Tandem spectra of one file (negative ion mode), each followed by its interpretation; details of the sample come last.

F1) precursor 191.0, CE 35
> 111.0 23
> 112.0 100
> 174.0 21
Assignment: Ion formula probably C6H7O7-. A better scan would help confirm this. Elutes at 9.8 min.

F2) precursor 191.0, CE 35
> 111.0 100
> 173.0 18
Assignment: The ion is C6H7O7-. A better scan would help confirm this. Elutes at 9.8 min.

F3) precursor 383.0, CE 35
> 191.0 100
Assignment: [2M-H]- of C6H8O7; a weak lead is Citric acid, O=C(O)CC(O)(CC(=O)O)C(=O)O or something close to it. Another ion of the same compound would help confirm this. Elutes at 9.7 min.

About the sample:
Listed for the study as a whole: Jatropha curcas, blank sample
MS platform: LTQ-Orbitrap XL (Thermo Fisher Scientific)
Sample metadata: tissue: fruit; organism: Jatropha curcas; isolate: KDRI2022_SE15_JC0004
Title: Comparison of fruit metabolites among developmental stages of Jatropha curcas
